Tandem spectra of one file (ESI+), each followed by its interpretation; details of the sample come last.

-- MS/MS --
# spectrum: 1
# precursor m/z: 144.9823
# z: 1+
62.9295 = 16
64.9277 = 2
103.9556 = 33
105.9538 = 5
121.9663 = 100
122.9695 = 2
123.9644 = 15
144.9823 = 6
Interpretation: Likely inorganic or metal-containing ion. RT 4.6 min.

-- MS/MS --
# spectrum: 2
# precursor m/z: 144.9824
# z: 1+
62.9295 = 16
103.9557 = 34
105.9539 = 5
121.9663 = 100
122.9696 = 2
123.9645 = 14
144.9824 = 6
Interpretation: Likely inorganic or metal-containing ion. RT 4.4 min.

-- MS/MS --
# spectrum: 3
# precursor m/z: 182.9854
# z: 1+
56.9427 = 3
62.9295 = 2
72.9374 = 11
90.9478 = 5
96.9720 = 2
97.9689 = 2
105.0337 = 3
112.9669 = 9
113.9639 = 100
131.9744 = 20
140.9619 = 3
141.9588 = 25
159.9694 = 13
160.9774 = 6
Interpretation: Likely inorganic or metal-containing ion. RT 4.6 min.

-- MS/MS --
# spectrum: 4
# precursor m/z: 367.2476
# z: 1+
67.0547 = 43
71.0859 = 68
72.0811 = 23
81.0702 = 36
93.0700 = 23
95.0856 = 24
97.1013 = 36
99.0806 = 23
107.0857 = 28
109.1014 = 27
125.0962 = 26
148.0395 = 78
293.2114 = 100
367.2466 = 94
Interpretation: Composition C21H35O5+; not identified further. A better scan would help confirm this. RT 4.5 min.
Peak formulas, by exact mass: 67.0547 C5H7+; 71.0859 C5H11+; 81.0702 C6H9+; 93.0700 C7H9+; 95.0856 C7H11+; 97.1013 C7H13+; 99.0806 C6H11O+; 107.0857 C8H11+; 109.1014 C8H13+; 125.0962 C8H13O+; 293.2114 C18H29O3+ (loss of C3H6O2); 367.2466 precursor

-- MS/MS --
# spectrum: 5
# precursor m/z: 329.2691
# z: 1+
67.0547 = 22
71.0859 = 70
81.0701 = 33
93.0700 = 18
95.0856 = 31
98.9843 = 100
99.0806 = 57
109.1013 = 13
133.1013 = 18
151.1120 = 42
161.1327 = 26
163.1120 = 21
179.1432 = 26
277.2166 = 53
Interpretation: Composition C19H37O4+; not identified further. RT 4.4 min.
Peak formulas, by exact mass: 67.0547 C5H7+; 71.0859 C5H11+; 81.0701 C6H9+; 93.0700 C7H9+; 95.0856 C7H11+; 99.0806 C6H11O+; 109.1013 C8H13+; 133.1013 C10H13+; 151.1120 C10H15O+; 161.1327 C12H17+; 163.1120 C11H15O+; 179.1432 C12H19O+; 277.2166 C18H29O2+ (loss of CH8O2)

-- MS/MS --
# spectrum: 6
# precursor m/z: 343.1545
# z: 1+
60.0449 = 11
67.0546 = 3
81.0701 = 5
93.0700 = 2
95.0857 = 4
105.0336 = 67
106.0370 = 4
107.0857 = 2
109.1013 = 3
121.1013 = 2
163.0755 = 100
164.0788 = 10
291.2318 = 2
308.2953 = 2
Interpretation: [M+H]+ of C20H22O5; best candidate, uncertain: Di(propylene glycol) dibenzoate, CC(COCC(C)OC(=O)c1ccccc1)OC(=O)c1ccccc1. Class: Benzene and substituted derivatives. RT 4.7 min.
Candidates for C20H22O5 [M+H]+, with the chance of each: 0.59 Di(propylene glycol) dibenzoate, CC(COCC(C)OC(=O)c1ccccc1)OC(=O)c1ccccc1; 0.11 2-(2-benzoyloxypropoxy)propyl benzoate, CC(COC(=O)c1ccccc1)OCC(C)OC(=O)c1ccccc1; 0.10 3-(3-benzoyloxypropoxy)propyl benzoate, O=C(OCCCOCCCOC(=O)c1ccccc1)c1ccccc1; 0.09 2-(1-benzoyloxypropan-2-yloxy)propyl benzoate, CC(COC(=O)c1ccccc1)OC(C)COC(=O)c1ccccc1; 0.11 not listed
Peak formulas, by exact mass: 81.0701 C6H9+; 95.0857 C7H11+; 105.0336 C7H5O+; 163.0755 C10H11O2+

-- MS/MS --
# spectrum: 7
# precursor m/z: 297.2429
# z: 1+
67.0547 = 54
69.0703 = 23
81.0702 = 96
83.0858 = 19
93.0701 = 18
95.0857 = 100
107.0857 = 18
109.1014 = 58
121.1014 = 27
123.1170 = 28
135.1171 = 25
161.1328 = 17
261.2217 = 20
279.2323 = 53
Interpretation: A weak lead: FA 18:1;O2, C18H34O4, [M+H-H2O]+. RT 4.4 min.
Peak formulas, by exact mass: 67.0547 C5H7+; 69.0703 C5H9+; 81.0702 C6H9+; 83.0858 C6H11+; 93.0701 C7H9+; 95.0857 C7H11+; 107.0857 C8H11+; 109.1014 C8H13+; 123.1170 C9H15+; 135.1171 C10H15+; 161.1328 C12H17+; 261.2217 C18H29O+ (loss of 2 H2O); 279.2323 C18H31O2+ (loss of H2O)

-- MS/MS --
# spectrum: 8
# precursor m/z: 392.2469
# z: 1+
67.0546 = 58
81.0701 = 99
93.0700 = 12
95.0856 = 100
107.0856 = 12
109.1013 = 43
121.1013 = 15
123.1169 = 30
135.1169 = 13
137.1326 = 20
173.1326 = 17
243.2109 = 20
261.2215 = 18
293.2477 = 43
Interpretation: Likely formula C19H34O5S ([M+NH4]+, ion C19H38NO5S+). RT 4.6 min.
Peak formulas, by exact mass: 67.0546 C5H7+; 81.0701 C6H9+; 93.0700 C7H9+; 95.0856 C7H11+; 107.0856 C8H11+; 109.1013 C8H13+; 123.1169 C9H15+; 135.1169 C10H15+; 137.1326 C10H17+; 173.1326 C13H17+; 243.2109 C18H27+; 261.2215 C18H29O+; 293.2477 C19H33O2+ (loss of H5NO3S)

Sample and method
Species: Mus musculus
Mass spectrometer: Q Exactive
Method: C18 positive mode DDA Q Exactive
Material: feces
Project: Maternal Infant Mouse Antibiotics
